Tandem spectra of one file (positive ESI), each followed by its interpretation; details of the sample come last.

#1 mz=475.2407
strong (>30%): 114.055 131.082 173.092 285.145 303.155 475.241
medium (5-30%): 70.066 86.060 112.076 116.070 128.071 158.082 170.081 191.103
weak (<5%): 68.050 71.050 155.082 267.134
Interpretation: Small ions: 116.070 C5H10NO2+, 114.055 C5H8NO2+, 86.060 C4H8NO+, 70.066 C4H8N+. RT 3.4 min.

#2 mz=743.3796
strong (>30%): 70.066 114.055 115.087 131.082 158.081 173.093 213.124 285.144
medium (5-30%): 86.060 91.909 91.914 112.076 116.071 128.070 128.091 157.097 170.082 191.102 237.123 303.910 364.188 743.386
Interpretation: The ion is C33H55N6O13+. A better scan would help confirm this. (p = 0.95). RT 3.1 min.
Peak formulas, by exact mass: 743.386: C33H55N6O13+ (precursor); 237.123: C12H17N2O3+; 213.124: C10H17N2O3+; 173.093: C7H13N2O3+; 170.082: C8H12NO3+; 158.081: C7H12NO3+; 157.097: C7H13N2O2+; 131.082: C5H11N2O2+; 128.070: C6H10NO2+; 116.071: C5H10NO2+; 115.087: C5H11N2O+; 114.055: C5H8NO2+; 112.076: C6H10NO+; 86.060: C4H8NO+; 70.066: C4H8N+

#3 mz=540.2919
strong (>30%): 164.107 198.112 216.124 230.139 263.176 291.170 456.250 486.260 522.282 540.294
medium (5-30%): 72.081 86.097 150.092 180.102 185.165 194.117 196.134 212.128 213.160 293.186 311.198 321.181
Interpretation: Losses from the precursor: H2O to 522.282, 3 H2O to 486.260. Ranked ion formulas (unconfirmed): C29H43NNaO7+ (97% of fragment height); C26H42N3O9+ (100% of fragment height). The first would be C29H43NO7 as [M+Na]+. Under C29H43NNaO7+: main product ions: 522.282 C29H41NNaO6+, 321.181 C20H26NaO2+, 293.186 C19H26NaO+, 291.170 C19H24NaO+, 230.139 C11H20NO4+, 216.124 C10H18NO4+, 212.128 C11H18NO3+, 198.112 C10H16NO3+, 196.134 C11H18NO2+, 180.102 C10H14NO2+, 164.107 C10H14NO+, 150.092 C9H12NO+, 86.097 C5H12N+, 72.081 C4H10N+. RT 3.4 min.

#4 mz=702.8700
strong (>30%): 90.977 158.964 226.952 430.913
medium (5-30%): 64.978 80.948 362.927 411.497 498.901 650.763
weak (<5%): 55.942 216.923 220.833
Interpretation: Reads as salt cluster ion (C10H10O20Na11+). (p = 0.89). RT 12.7 min.

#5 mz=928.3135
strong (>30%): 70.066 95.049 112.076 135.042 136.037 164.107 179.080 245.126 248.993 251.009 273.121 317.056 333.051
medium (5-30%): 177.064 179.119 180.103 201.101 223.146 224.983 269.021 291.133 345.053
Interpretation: Small ions: 70.066 C4H8N+. RT 4.2 min.

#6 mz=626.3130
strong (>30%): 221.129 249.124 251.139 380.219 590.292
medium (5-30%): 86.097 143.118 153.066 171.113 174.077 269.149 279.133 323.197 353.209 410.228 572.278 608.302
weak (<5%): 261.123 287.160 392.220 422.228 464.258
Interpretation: Best ion formula, uncertain: C27H49KN5O9+. Another ion of the same compound would help confirm this. (p = 0.65). RT 3.1 min.
Peak formulas, by exact mass: 608.302: C27H47KN5O8+ (loss of H2O); 590.292: C27H45KN5O7+ (loss of 2 H2O); 464.258: C20H38N3O9+; 279.133: C14H19N2O4+; 171.113: C8H15N2O2+; 153.066: C7H9N2O2+; 143.118: C7H15N2O+; 86.097: C5H12N+

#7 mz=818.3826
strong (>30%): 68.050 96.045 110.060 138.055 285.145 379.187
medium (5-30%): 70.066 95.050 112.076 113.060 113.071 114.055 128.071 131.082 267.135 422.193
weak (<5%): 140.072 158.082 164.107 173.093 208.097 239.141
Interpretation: Small ions: 114.055 C5H8NO2+, 113.071 C5H9N2O+, 70.066 C4H8N+, 68.050 C4H6N+. RT 5.2 min.

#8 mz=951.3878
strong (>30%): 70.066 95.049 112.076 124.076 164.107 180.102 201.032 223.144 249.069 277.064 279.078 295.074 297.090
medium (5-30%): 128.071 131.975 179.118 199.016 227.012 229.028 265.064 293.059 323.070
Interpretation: Small ions: 70.066 C4H8N+. RT 4.2 min.

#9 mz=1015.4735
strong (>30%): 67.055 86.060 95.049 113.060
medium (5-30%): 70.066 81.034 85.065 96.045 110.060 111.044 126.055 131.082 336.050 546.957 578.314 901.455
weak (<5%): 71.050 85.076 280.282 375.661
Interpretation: Small ions: 86.060 C4H8NO+, 70.066 C4H8N+, 67.055 C5H7+. RT 3.1 min.

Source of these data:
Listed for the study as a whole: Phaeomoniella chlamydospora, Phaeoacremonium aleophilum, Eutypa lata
MS platform: Q Exactive
Sample: material: fungal culture extract
Project: Fungal Siderophores
Keywords: Wine, Fungus, Siderophore
Repository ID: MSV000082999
